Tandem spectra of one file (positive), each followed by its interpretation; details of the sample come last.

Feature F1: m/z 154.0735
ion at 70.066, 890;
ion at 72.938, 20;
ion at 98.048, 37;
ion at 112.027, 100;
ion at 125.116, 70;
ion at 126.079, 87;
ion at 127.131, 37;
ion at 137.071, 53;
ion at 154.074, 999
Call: Neutral losses: C3H6 to 112.027. Small ions: 137.071 C7H9N2O+. No formula scored well. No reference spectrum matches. Retention 1.5 min.

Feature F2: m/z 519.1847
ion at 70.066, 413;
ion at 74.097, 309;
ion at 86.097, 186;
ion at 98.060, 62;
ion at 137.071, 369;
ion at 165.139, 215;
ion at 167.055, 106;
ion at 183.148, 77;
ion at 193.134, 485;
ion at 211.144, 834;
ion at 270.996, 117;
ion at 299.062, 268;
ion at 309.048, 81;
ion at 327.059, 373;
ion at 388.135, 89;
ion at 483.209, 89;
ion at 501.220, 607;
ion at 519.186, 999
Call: Neutral losses: HCl to 483.209. Small ions: 165.139 C10H17N2+, 137.071 C7H9N2O+, 98.060 C5H8NO+, 86.097 C5H12N+, 74.097 C4H12N+, 70.066 C4H8N+. No formula scored well. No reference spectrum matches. Retention 1.6 min.

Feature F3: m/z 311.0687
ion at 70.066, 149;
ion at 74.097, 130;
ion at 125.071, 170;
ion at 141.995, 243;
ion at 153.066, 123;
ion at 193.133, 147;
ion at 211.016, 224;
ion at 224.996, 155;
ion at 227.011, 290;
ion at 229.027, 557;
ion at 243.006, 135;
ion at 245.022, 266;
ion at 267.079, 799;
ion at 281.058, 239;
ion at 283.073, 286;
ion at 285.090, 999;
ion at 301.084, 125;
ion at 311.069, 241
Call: Probably not a sample metabolite as such: iron adduct ion, FeC12H19N2O4+. Estimated probability 0.78. Retention 1.5 min.

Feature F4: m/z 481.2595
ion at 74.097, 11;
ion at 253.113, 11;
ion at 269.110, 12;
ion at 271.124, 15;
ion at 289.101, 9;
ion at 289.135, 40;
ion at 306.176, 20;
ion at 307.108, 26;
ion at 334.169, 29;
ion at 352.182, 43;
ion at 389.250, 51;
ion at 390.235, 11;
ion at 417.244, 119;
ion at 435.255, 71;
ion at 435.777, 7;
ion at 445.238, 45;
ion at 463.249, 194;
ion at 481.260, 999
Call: Neutral losses: H2O to 463.249, 2 H2O to 445.238, CH2O2 to 435.255, CH2O2 + H2O to 417.244. No formula scored well. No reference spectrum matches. Retention 1.6 min.

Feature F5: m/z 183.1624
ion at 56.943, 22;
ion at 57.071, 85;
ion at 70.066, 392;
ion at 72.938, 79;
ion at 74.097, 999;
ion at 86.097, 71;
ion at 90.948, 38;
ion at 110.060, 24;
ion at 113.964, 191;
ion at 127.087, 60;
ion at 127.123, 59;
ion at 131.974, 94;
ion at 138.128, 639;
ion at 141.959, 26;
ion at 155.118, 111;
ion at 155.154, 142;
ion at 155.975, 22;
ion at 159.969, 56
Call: Small ions: 155.154 C9H19N2+, 138.128 C9H16N+, 127.123 C7H15N2+, 86.097 C5H12N+, 74.097 C4H12N+. No formula scored well. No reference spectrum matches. Retention 1.6 min.

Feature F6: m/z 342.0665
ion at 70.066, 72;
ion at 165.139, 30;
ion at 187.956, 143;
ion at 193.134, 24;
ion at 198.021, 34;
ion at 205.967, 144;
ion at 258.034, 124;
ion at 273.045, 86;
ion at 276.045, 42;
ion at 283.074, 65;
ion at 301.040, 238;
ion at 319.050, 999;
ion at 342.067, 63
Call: Reads as metal adduct ion. Estimated probability 0.69. Retention 1.7 min.

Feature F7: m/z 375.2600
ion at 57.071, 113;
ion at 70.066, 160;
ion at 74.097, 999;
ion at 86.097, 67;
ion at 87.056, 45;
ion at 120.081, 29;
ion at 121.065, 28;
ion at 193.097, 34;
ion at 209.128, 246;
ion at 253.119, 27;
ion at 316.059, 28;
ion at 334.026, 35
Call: Small ions: 86.097 C5H12N+, 74.097 C4H12N+. Tentative formulas, best first: C17H35N4O5+ 0.11. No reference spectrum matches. Retention 1.7 min.

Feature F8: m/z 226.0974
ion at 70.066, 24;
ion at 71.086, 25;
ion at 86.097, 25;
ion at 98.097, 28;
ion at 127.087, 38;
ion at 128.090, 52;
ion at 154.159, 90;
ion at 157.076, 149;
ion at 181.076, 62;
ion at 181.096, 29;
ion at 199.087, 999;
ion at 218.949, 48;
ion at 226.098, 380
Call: Ion C13H12N3O+, likely [M+H]+ of C13H11N3O; structure open. Estimated probability 0.85. Retention 1.8 min.
Chance of each structure for C13H11N3O [M+H]+: 1-methyl-9H-pyrido[3,4-b]indole-3-carboxamide, Cc1nc(C(N)=O)cc2c1[nH]c1ccccc12 (0.41); other (0.59)
Peak assignments: 157.076: C10H9N2+ (C3H3NO lost); 181.076: C12H9N2+ (CH3NO lost); 199.087: C12H11N2O+ (HCN lost); 226.098: C13H12N3O+ precursor

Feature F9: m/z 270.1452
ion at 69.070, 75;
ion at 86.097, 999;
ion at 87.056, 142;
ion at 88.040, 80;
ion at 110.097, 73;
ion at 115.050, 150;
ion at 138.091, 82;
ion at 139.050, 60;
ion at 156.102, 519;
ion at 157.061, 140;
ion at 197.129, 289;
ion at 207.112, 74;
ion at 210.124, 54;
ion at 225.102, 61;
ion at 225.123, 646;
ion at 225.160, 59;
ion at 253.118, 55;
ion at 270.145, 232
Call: Ion formula probably C12H20N3O4+. Class: Carboxylic acids and derivatives. Estimated probability 0.89. Retention 1.5 min.
Peak assignments: 69.070: C5H9+; 86.097: C5H12N+ (C7H8N2O4 lost); 87.056: C3H7N2O+ (C9H13NO3 lost); 88.040: C3H6NO2+ (C9H14N2O2 lost); 110.097: C7H12N+ (C5H8N2O4 lost); 115.050: C4H7N2O2+ (C8H13NO2 lost); 138.091: C8H12NO+ (C4H8N2O3 lost); 139.050: C6H7N2O2+ (C6H13NO2 lost); 156.102: C8H14NO2+ (C4H6N2O2 lost); 157.061: C6H9N2O3+ (C6H11NO lost); 197.129: C10H17N2O2+ (C2H3NO2 lost); 210.124: C10H16N3O2+ (C2H4O2 lost); 225.123: C11H17N2O3+ (CH3NO lost); 253.118: C12H17N2O4+ (NH3 lost); 270.145: C12H20N3O4+ precursor

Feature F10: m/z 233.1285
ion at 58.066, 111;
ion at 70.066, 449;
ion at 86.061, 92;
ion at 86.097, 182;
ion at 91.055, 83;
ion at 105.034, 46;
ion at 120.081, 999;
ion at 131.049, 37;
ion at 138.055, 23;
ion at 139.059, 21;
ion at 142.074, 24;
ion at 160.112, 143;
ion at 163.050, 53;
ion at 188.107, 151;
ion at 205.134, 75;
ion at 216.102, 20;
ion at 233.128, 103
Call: Ion C13H17N2O2+, likely [M+H]+ of C13H16N2O2; structure open. Class: Carboxylic acids and derivatives. Estimated probability 0.86. Retention 1.8 min.
Chance of each structure for C13H16N2O2 [M+H]+: 3-benzyl-6-ethylpiperazine-2,5-dione, CCC1NC(=O)C(Cc2ccccc2)NC1=O (0.30); 6-benzyl-3,3-dimethylpiperazine-2,5-dione, CC1(C)NC(=O)C(Cc2ccccc2)NC1=O (0.06); 6-ethyl-3-methyl-3-phenylpiperazine-2,5-dione, CCC1NC(=O)C(C)(c2ccccc2)NC1=O (0.03); other (0.61)
Peak assignments: 58.066: C3H8N+ (C10H9NO2 lost); 70.066: C4H8N+ (C9H9NO2 lost); 86.061: C4H8NO+ (C9H9NO lost); 86.097: C5H12N+ (C8H5NO2 lost); 91.055: C7H7+ (C6H10N2O2 lost); 105.034: C7H5O+ (C6H12N2O lost); 120.081: C8H10N+ (C5H7NO2 lost); 160.112: C11H14N+ (C2H3NO2 lost); 163.050: C8H7N2O2+ (C5H10 lost); 188.107: C12H14NO+ (CH3NO lost); 205.134: C12H17N2O+ (CO lost); 233.128: C13H17N2O2+ precursor

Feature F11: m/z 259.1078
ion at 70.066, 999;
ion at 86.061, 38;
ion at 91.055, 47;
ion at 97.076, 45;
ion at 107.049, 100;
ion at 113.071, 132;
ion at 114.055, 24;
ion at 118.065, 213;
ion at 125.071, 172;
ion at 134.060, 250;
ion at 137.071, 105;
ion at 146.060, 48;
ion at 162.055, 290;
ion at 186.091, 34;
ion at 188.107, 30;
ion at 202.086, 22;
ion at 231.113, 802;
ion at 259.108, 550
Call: Ion C14H15N2O3+, likely [M+H]+ of C14H14N2O3; structure open. Estimated probability 0.76. Retention 1.7 min.
Chance of each structure for C14H14N2O3 [M+H]+: O=C1NC(=Cc2ccc(O)cc2)C(=O)N2CCCC12 (in silico) (0.13); O=C1C(=Cc2ccccc2)NC(=O)C2(O)CCCN12 (0.03); other (0.84)
Peak assignments: 70.066: C4H8N+ (C10H7NO3 lost); 91.055: C7H7+ (C7H8N2O3 lost); 97.076: C5H9N2+ (C9H6O3 lost); 107.049: C7H7O+ (C7H8N2O2 lost); 113.071: C5H9N2O+ (C9H6O2 lost); 118.065: C8H8N+ (C6H7NO3 lost); 125.071: C6H9N2O+ (C8H6O2 lost); 134.060: C8H8NO+ (C6H7NO2 lost); 137.071: C7H9N2O+ (C7H6O2 lost); 146.060: C9H8NO+ (C5H7NO2 lost); 162.055: C9H8NO2+ (C5H7NO lost); 231.113: C13H15N2O2+ (CO lost); 259.108: C14H15N2O3+ precursor

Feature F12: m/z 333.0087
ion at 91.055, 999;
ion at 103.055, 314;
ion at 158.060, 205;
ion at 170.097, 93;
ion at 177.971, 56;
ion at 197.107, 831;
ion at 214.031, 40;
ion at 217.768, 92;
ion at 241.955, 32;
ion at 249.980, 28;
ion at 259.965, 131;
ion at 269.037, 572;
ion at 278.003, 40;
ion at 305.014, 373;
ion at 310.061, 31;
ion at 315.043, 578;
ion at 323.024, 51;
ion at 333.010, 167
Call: Neutral losses: CO to 305.014. Small ions: 103.055 C8H7+, 91.055 C7H7+. No formula scored well. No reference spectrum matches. Retention 1.5 min.

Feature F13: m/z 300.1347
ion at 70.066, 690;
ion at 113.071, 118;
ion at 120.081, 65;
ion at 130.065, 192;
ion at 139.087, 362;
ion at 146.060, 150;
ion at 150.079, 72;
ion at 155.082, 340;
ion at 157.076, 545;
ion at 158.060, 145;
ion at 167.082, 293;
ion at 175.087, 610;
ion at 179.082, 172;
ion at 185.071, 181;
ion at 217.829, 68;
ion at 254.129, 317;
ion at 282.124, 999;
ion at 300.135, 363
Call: [M+H]+ of C16H17N3O3; a weak lead is O=C1C2CC3(O)c4ccccc4NC3N2C(=O)C2CCCN12 or something close to it. Class: Indoles and derivatives. Estimated probability 0.53. Retention 1.5 min.
Chance of each structure for C16H17N3O3 [M+H]+: O=C1C2CC3(O)c4ccccc4NC3N2C(=O)C2CCCN12 (0.53); other (0.47)
Peak assignments: 70.066: C4H8N+; 113.071: C5H9N2O+ (C11H9NO2 lost); 120.081: C8H10N+ (C8H8N2O3 lost); 130.065: C9H8N+ (C7H10N2O3 lost); 139.087: C7H11N2O+ (C9H7NO2 lost); 146.060: C9H8NO+ (C7H10N2O2 lost); 155.082: C7H11N2O2+ (C9H7NO lost); 157.076: C10H9N2+ (C6H9NO3 lost); 158.060: C10H8NO+ (C6H10N2O2 lost); 167.082: C8H11N2O2+ (C8H7NO lost); 175.087: C10H11N2O+ (C6H7NO2 lost); 179.082: C9H11N2O2+ (C7H7NO lost); 185.071: C11H9N2O+ (C5H9NO2 lost); 254.129: C15H16N3O+ (CH2O2 lost); 282.124: C16H16N3O2+ (H2O lost); 300.135: C16H18N3O3+ precursor

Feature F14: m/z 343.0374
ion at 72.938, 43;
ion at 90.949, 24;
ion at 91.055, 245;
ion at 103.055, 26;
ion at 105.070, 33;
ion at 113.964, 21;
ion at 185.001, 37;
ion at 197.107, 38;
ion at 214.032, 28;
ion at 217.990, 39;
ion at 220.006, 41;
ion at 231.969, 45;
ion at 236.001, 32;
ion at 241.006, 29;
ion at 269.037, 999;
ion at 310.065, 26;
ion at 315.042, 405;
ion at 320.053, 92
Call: Neutral losses: CO to 315.042, C2H2O3 to 269.037. Small ions: 91.055 C7H7+. No formula scored well. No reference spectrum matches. Retention 1.5 min.

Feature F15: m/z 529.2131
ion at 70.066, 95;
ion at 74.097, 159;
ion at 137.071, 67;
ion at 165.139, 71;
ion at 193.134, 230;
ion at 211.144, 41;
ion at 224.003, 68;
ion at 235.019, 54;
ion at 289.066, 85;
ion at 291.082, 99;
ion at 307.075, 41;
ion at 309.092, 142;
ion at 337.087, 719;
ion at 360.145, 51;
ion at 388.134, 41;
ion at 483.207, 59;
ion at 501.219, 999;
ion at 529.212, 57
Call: Neutral losses: CO to 501.219. Small ions: 165.139 C10H17N2+, 137.071 C7H9N2O+, 74.097 C4H12N+. No formula scored well. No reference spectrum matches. Retention 1.6 min.

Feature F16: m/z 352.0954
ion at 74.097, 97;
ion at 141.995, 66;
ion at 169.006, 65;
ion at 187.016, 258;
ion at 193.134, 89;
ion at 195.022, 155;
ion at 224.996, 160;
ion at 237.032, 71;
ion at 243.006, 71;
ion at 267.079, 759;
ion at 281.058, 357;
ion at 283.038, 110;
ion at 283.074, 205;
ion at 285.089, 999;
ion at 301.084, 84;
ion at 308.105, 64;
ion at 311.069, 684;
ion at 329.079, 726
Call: Probably not a sample metabolite as such: iron adduct ion, FeC14H22N3O4+. Estimated probability 0.89. Retention 1.6 min.

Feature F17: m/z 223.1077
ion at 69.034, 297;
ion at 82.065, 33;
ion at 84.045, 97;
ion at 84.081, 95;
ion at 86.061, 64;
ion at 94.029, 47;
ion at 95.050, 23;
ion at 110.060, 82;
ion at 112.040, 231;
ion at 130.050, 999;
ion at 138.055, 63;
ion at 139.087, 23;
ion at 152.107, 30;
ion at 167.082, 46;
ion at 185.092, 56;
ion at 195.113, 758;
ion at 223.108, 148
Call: Ion formula probably C11H15N2O3+. Estimated probability 0.72. Retention 1.8 min.
Peak assignments: 69.034: C4H5O+ (C7H10N2O2 lost); 84.045: C4H6NO+ (C7H9NO2 lost); 84.081: C5H10N+ (C6H5NO3 lost); 86.061: C4H8NO+ (C7H7NO2 lost); 94.029: C5H4NO+ (C6H11NO2 lost); 110.060: C6H8NO+ (C5H7NO2 lost); 112.040: C5H6NO2+ (C6H9NO lost); 130.050: C5H8NO3+ (C6H7N lost); 138.055: C7H8NO2+ (C4H7NO lost); 167.082: C8H11N2O2+ (C3H4O lost); 185.092: C8H13N2O3+ (C3H2 lost); 195.113: C10H15N2O2+ (CO lost); 223.108: C11H15N2O3+ precursor

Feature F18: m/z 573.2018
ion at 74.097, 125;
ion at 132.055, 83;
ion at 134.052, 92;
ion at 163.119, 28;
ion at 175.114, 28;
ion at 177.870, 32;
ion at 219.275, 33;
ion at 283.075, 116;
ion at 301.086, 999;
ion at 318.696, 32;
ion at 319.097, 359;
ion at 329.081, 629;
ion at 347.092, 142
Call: Small ions: 74.097 C4H12N+. Tentative formulas, best first: C35H29N2O6+ 0.25; C27H33N4O8S+ 0.15. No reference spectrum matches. Retention 1.8 min.

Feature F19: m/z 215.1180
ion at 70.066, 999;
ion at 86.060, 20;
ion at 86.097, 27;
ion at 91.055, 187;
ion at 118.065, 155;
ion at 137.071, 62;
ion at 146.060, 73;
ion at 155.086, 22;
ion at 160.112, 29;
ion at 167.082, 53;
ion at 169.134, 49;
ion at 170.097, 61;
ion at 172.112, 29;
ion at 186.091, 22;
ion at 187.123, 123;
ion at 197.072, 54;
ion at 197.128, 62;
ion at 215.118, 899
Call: Ion C13H15N2O+, likely [M+H]+ of C13H14N2O; structure open. Estimated probability 0.74. Retention 1.7 min.
Chance of each structure for C13H14N2O [M+H]+: C#Cc1ccccc1NC(=O)C1CCCN1 (in silico) (0.09); O=C1NC(=Cc2ccccc2)N2CCCC12 (in silico) (0.04); other (0.87)
Peak assignments: 70.066: C4H8N+ (C9H7NO lost); 91.055: C7H7+ (C6H8N2O lost); 118.065: C8H8N+ (C5H7NO lost); 137.071: C7H9N2O+ (C6H6 lost); 146.060: C9H8NO+ (C4H7N lost); 170.097: C12H12N+ (CH3NO lost); 187.123: C12H15N2+ (CO lost); 215.118: C13H15N2O+ precursor

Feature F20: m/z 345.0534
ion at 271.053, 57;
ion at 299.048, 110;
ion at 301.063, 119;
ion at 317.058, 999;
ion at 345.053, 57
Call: Neutral losses: CO to 317.058, CO2 to 301.063, CH2O2 to 299.048. No formula scored well. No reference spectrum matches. Retention 1.8 min.

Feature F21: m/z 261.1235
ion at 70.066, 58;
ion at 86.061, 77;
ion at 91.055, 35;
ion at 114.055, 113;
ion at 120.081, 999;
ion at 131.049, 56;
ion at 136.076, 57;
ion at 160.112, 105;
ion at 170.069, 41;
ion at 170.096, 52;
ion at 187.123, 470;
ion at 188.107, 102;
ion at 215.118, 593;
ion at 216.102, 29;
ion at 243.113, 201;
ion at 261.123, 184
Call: Likely cyclo(-L-Phe-D-6-Hyp), O=C1C(Cc2ccccc2)N=C(O)C2(O)CCCN12 or a close isomer (C14H16N2O3, [M+H]+). Class: Carboxylic acids and derivatives. Estimated probability 0.72. Retention 1.8 min.
Chance of each structure for C14H16N2O3 [M+H]+: cyclo(Phe-4-Hyp), O=C1C(Cc2ccccc2)N=C(O)C2CC(O)CN12 (0.30); cyclo(-L-Phe-D-6-Hyp), O=C1C(Cc2ccccc2)N=C(O)C2(O)CCCN12 (0.22); O=C1NC(Cc2ccccc2)C(=O)N2CCC(O)C12 (0.08); 3S-hydroxylcyclo(S-Pro-S-Phe), O=C1NC(Cc2ccccc2)C(=O)N2C(O)CCC12 (0.06); other (0.34)
Peak assignments: 70.066: C4H8N+ (C10H9NO3 lost); 86.061: C4H8NO+ (C10H9NO2 lost); 114.055: C5H8NO2+ (C9H9NO lost); 120.081: C8H10N+ (C6H7NO3 lost); 131.049: C9H7O+ (C5H10N2O2 lost); 136.076: C8H10NO+ (C6H7NO2 lost); 160.112: C11H14N+ (C3H3NO3 lost); 170.096: C12H12N+ (C2H5NO3 lost); 187.123: C12H15N2+ (C2H2O3 lost); 188.107: C12H14NO+ (C2H3NO2 lost); 215.118: C13H15N2O+ (CH2O2 lost); 243.113: C14H15N2O2+ (H2O lost); 261.123: C14H17N2O3+ precursor

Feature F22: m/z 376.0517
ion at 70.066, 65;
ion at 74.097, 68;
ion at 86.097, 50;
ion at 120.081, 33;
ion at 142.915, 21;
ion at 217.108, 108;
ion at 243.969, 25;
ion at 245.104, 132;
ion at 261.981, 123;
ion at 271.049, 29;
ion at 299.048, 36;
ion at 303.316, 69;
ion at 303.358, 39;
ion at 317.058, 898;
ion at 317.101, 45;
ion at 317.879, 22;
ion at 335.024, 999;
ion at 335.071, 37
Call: Small ions: 86.097 C5H12N+, 70.066 C4H8N+. No formula scored well. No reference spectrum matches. Retention 1.8 min.

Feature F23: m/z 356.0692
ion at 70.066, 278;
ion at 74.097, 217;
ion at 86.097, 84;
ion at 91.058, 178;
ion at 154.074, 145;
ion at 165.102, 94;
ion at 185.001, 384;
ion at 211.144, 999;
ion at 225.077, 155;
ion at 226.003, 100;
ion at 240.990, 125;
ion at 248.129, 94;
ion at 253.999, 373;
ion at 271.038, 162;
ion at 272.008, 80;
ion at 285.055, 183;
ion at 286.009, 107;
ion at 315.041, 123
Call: No formula scored well. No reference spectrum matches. Retention 1.6 min.

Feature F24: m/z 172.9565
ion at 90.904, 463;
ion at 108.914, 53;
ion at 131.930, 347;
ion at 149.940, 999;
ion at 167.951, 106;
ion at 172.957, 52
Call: Reads as inorganic or metal-containing ion. Estimated probability 0.80. Retention 1.7 min.

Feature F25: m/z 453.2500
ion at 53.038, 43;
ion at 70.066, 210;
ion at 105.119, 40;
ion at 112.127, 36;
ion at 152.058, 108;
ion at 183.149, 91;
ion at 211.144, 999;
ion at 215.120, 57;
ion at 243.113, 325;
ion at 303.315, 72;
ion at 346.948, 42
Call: Ion formula probably C25H33N4O4+. Estimated probability 0.77. Retention 1.5 min.
Peak assignments: 53.038: C4H5+; 70.066: C4H8N+; 152.058: C7H8N2O2+•; 183.149: C10H19N2O+; 211.144: C11H19N2O2+; 243.113: C14H15N2O2+

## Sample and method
Organism or sample type: Bacillus subtilis
Sample metadata: treatment: sulfamethoxazole
Project: ChemProp2-Xenobiotic Metabolism
